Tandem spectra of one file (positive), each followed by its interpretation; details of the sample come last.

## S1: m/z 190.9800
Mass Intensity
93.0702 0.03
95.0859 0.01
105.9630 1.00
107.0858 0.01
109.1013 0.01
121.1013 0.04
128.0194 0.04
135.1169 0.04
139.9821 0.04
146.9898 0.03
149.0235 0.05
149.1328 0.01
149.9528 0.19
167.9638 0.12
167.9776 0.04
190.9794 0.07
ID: Reads as inorganic or metal-containing ion. Estimated probability 0.80. Retention time: 5.6 min.

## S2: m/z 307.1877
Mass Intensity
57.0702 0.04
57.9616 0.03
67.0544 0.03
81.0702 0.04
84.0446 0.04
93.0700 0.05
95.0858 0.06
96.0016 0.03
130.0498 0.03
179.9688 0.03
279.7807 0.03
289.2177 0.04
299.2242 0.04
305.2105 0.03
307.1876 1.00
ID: Best ion formula, uncertain: C16H28NaO4+. This ion alone may not settle the call. Retention time: 5.6 min.

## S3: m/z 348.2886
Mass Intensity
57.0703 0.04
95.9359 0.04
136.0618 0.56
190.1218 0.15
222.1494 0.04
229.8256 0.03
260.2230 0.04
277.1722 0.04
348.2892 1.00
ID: Ion formula C22H38NO2+; adduct and structure open. This scan alone may not settle the call. Retention time: 5.7 min.

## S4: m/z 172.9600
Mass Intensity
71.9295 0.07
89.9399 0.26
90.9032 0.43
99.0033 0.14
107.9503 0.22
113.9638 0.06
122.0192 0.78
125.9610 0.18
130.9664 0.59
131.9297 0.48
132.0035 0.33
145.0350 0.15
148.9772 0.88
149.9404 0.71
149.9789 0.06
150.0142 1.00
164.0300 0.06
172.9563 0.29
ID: Reads as inorganic or metal-containing ion. Estimated probability 0.80. Retention time: 5.7 min.

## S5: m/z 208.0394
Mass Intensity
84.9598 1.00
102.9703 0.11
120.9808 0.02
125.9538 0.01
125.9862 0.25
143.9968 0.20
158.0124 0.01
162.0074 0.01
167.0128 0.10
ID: Reads as calcium adduct ion (CaC7H10N3O2+). Estimated probability 0.80. Retention time: 5.7 min.

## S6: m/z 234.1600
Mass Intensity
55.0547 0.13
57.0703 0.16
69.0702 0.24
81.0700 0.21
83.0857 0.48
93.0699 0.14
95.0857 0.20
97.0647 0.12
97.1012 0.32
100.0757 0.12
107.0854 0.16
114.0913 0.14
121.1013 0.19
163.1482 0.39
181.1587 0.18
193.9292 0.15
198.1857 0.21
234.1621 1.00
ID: By mass alone: 163.1482 C12H19+, 121.1013 C9H13+, 114.0913 C6H12NO+, 107.0854 C8H11+, 100.0757 C5H10NO+, 97.1012 C7H13+, 97.0647 C6H9O+, 95.0857 C7H11+, 93.0699 C7H9+, 83.0857 C6H11+, 81.0700 C6H9+, 69.0702 C5H9+, 57.0703 C4H9+, 55.0547 C4H7+. Candidate ion formulas, none certain: C13H20N3O+ 0.39. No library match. Retention time: 5.7 min.

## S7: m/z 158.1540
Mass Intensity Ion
55.0547 0.18 C4H7+
55.9349 0.11
56.9652 0.07
57.0340 0.09 C3H5O+
57.0704 0.10 C4H9+
69.0702 0.46 C5H9+ loss of C4H11NO
70.0655 0.25 C4H8N+ loss of C5H12O
76.9281 0.06
76.9331 0.18
83.0856 0.28 C6H11+ loss of C3H9NO
84.0809 0.25 C5H10N+ loss of C4H10O
102.0913 0.15 C5H12NO+ loss of C4H8
115.9641 0.06
117.9595 0.54
125.0024 0.07
128.9503 0.07
135.9700 0.12
158.1539 1.00 precursor
ID: C9H20NO+; most likely C9H19NO as [M+H]+. No structure assigned. Estimated probability 0.77. Retention time: 5.7 min.

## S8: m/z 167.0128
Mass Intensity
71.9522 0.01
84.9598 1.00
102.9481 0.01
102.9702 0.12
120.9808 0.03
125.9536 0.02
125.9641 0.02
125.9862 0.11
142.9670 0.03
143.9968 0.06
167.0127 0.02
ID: Reads as inorganic or metal-containing ion. Estimated probability 0.80. Retention time: 5.7 min.

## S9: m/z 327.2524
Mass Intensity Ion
67.0546 0.18 C5H7+
69.0702 0.17 C5H9+
81.0701 0.32 C6H9+
83.0857 0.23 C6H11+
88.0216 0.48
93.0698 0.33 C7H9+
95.0854 0.24 C7H11+
97.1012 0.20 C7H13+
107.0855 0.35 C8H11+
109.1012 0.19 C8H13+
116.0528 1.00
121.1010 0.52 C9H13+
133.1010 0.16 C10H13+
135.1170 0.34 C10H15+
222.8991 0.16
240.9096 0.15
291.2314 0.74 C19H31O2+ loss of 2 H2O
327.2523 0.32 precursor
ID: Best ion formula, uncertain: C19H35O4+. Estimated probability 0.80. Retention time: 5.7 min.

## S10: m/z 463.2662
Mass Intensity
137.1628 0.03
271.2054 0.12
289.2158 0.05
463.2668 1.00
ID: Best ion formula, uncertain: C22H35N6O5+. This scan alone may not settle the call. Estimated probability 0.69. Retention time: 5.7 min.
Structure candidates for C22H31N5O5 [M+NH4]+, most likely first: 33% Admilparant, CCCN(C)C(=O)OCc1c(-c2ccc(OC3CCCC(C(=O)O)C3)c(C)n2)nnn1C; 67% other

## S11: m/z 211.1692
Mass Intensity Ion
57.0704 0.50 C4H9+
67.0546 0.21 C5H7+
69.0701 0.22 C5H9+
71.0495 0.43 C4H7O+
71.0858 0.24 C5H11+
81.0701 0.33 C6H9+
83.0857 0.18 C6H11+
88.9527 0.63
95.0857 0.44 C7H11+
97.0649 0.58 C6H9O+
109.1013 0.26 C8H13+
128.9507 1.00
146.9614 0.46
147.9449 0.18
155.1069 0.28 C9H15O2+ loss of C4H8
169.9775 0.28
183.1743 0.98 C12H23O+ loss of CO
211.1695 0.29 precursor
ID: Best ion formula, uncertain: C13H23O2+. Estimated probability 0.69. Retention time: 5.8 min.

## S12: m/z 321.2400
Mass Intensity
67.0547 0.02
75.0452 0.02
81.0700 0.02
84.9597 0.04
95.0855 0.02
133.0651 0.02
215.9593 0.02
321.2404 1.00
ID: Best ion formula, uncertain: C18H34NaO3+. This scan alone may not settle the call. Retention time: 5.8 min.

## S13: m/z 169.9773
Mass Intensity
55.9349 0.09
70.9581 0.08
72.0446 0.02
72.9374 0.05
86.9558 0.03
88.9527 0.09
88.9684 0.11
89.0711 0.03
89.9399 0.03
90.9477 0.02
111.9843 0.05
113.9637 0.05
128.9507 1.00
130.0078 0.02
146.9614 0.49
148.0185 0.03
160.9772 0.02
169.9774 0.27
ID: Reads as inorganic or metal-containing ion. Estimated probability 0.80. Retention time: 5.8 min.

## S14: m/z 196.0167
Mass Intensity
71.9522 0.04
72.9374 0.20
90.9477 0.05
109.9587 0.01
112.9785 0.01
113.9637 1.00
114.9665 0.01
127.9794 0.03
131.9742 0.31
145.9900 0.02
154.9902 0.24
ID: Reads as inorganic or metal-containing ion. Estimated probability 0.80. Retention time: 5.8 min.

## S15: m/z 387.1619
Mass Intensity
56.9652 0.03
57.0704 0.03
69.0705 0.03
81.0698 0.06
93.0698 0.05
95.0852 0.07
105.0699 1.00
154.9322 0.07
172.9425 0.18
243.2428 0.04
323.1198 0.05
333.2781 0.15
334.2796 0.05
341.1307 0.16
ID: By mass alone: 105.0699 C8H9+, 95.0852 C7H11+, 81.0698 C6H9+. No formula scored well. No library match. Retention time: 5.8 min.

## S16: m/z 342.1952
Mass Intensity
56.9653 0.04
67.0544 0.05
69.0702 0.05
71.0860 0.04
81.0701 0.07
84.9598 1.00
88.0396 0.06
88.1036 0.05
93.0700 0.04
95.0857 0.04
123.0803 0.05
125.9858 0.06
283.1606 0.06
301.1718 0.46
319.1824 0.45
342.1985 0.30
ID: By mass alone: 123.0803 C8H11O+, 88.0396 C3H6NO2+, 81.0701 C6H9+. No formula scored well. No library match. Retention time: 5.8 min.

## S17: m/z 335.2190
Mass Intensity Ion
55.0547 0.01 C4H7+
67.0546 0.07 C5H7+
69.0701 0.04 C5H9+
81.0701 0.12 C6H9+
83.0857 0.03 C6H11+
84.9598 0.03
93.0699 0.03 C7H9+
95.0856 0.11 C7H11+
107.0857 0.02 C8H11+
109.1011 0.04 C8H13+
121.1012 0.03 C9H13+
123.1167 0.03 C9H15+
135.1171 0.01 C10H15+
179.0667 0.02
193.0829 0.03 C9H14NaO3+
277.1767 0.04 C15H26NaO3+ loss of C3H6O
317.2841 0.03
335.2190 1.00 precursor
ID: C18H32NaO4+; most likely C18H32O4 as [M+Na]+. No structure assigned. Estimated probability 0.81. Retention time: 5.8 min.

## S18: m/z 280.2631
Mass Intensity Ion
55.0547 0.25 C4H7+
57.0703 0.36 C4H9+
67.0546 0.52 C5H7+
69.0702 0.49 C5H9+
81.0700 0.91 C6H9+
83.0856 0.53 C6H11+
93.0699 0.27 C7H9+
95.0855 1.00 C7H11+
97.1010 0.30 C7H13+
107.0857 0.30 C8H11+
109.1012 0.70 C8H13+
121.1009 0.27 C9H13+
123.1168 0.38 C9H15+
133.1009 0.31 C10H13+
135.1167 0.32 C10H15+
245.2268 0.37 C18H29+ loss of H2O + NH3
263.2369 0.48 C18H31O+ loss of NH3
280.2628 0.51 precursor
ID: Ion formula C18H34NO+; adduct and structure open. Estimated probability 1.00. Retention time: 5.8 min.

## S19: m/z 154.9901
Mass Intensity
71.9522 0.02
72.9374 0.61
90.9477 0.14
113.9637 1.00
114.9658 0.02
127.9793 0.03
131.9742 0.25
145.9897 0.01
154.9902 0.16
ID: Reads as inorganic or metal-containing ion. Estimated probability 0.80. Retention time: 5.8 min.

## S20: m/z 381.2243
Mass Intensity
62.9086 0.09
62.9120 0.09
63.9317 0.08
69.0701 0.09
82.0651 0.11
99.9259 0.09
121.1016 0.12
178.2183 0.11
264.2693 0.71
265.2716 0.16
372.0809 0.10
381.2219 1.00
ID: By mass alone: 121.1016 C9H13+, 82.0651 C5H8N+, 69.0701 C5H9+. No formula scored well. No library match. Retention time: 5.8 min.

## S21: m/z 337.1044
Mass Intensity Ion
50.9405 0.02
57.0703 0.02 C4H9+
67.0546 0.04 C5H7+
69.0704 0.03 C5H9+
81.0700 0.09 C6H9+
84.9596 0.03
95.0856 0.08 C7H11+
96.1071 0.02
107.0496 0.02 C7H7O+
109.1013 0.03 C8H13+
180.8076 0.02
217.0375 0.02
232.9293 0.04
259.2071 0.02
301.0226 0.02
337.1044 1.00 precursor
ID: Best ion formula, uncertain: C18H18NaO5+. Estimated probability 0.68. Retention time: 5.9 min.

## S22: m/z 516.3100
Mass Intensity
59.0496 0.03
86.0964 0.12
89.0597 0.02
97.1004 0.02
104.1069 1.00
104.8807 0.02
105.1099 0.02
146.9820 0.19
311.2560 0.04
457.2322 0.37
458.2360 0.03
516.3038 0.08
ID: By mass alone: 104.1069 C5H14NO+, 86.0964 C5H12N+. No formula scored well. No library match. Retention time: 5.9 min.

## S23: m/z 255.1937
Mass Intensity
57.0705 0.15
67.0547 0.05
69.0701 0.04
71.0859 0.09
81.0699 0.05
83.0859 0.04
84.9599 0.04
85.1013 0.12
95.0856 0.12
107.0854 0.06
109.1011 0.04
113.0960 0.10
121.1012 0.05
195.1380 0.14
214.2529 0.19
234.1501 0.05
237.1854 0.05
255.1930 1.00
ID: By mass alone: 121.1012 C9H13+, 113.0960 C7H13O+, 109.1011 C8H13+, 107.0854 C8H11+, 95.0856 C7H11+, 85.1013 C6H13+, 81.0699 C6H9+, 71.0859 C5H11+, 57.0705 C4H9+. No formula scored well. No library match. Retention time: 5.9 min.

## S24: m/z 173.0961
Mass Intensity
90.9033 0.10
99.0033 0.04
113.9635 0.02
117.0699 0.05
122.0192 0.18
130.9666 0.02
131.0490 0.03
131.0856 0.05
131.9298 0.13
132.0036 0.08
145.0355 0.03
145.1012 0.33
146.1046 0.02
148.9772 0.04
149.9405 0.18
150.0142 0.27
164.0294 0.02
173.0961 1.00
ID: Ion formula C12H13O+; adduct and structure open. Retention time: 5.9 min.

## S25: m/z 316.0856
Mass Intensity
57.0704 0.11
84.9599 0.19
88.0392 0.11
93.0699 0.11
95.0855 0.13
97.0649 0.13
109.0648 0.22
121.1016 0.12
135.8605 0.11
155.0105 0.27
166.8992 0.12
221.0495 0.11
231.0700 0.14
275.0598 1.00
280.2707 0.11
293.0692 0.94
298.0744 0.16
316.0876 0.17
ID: Precursor loses H2O to 298.0744. By mass alone: 121.1016 C9H13+, 109.0648 C7H9O+, 97.0649 C6H9O+, 95.0855 C7H11+, 93.0699 C7H9+, 88.0392 C3H6NO2+, 57.0704 C4H9+. No formula scored well. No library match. Retention time: 5.9 min.

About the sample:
Sample origin: Mus musculus
MS platform: Q Exactive
Method: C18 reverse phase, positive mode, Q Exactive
Strain: C57BL/6N
Health: healthy
Material: serum
Treatment: control (no sleep deprivation)
Extract: methanol-water (4:1)
Project: ONR Primary - plasma
Tags: sleep, GNPS, plasma, metabolomics
